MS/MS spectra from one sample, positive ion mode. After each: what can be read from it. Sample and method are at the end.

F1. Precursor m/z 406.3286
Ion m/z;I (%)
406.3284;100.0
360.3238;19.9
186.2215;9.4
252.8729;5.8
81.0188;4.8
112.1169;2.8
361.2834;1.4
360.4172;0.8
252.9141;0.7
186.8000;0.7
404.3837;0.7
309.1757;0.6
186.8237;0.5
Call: Precursor loses CH2O2 to 360.3238. Tentative formulas, best first: C25H44NO3+ (score 0.49, explains 38%). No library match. RT 310 s.

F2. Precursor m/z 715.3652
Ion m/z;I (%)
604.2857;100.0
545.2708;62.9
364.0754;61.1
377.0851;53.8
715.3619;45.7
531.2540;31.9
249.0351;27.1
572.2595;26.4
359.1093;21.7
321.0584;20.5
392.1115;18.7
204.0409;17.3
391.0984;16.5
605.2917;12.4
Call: Tentative formulas, best first: C32H60O15P+ (score 0.10, explains 100%). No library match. RT 325 s.

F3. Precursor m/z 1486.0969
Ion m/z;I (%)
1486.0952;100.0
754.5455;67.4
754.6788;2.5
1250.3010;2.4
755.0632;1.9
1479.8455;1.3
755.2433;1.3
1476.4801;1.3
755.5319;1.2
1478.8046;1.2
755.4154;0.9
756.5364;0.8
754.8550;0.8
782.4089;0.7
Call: Composition C80H154N2NaO20+; not identified further. This ion alone may not settle the call. RT 345 s.

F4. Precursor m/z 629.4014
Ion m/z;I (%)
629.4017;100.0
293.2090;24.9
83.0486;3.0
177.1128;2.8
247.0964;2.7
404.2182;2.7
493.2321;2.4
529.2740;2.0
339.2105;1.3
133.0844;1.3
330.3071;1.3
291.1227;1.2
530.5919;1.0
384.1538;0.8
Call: Tentative formulas, best first: C30H62O11P+ (score 0.23, explains 75%); C35H58NaO8+ (score 0.15, explains 75%). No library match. RT 346 s.

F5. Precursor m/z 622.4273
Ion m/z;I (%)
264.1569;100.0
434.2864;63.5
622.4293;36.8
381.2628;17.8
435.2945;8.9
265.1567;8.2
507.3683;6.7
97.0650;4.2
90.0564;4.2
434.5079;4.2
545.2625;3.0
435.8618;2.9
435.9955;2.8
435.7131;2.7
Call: Tentative formulas, best first: C35H60NO8+ (score 0.09, explains 70%). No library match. RT 351 s.

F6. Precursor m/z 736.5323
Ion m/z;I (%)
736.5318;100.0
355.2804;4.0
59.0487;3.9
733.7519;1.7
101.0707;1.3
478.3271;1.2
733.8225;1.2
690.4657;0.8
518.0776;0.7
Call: Tentatively the lipid HexCer 34:2;O3 (C40H75NO9, [M+Na]+). This ion alone may not settle the call. RT 374 s.
Assigned peaks: 59.0487 C3H7O+; 355.2804 C19H40NaO4+; 736.5318 C40H75NNaO9+ precursor

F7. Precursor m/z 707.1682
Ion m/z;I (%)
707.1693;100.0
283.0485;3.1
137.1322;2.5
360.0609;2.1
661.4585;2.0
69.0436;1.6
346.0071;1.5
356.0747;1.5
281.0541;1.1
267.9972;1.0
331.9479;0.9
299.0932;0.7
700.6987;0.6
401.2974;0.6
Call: By mass alone: 137.1322 C10H17+, 69.0436 C3H5N2+. Formula: undetermined. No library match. RT 390 s.

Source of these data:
Organism: Thapsia garganica
Preparation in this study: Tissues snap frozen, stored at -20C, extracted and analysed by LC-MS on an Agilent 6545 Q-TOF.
Project: Thapsia Chemical Defense
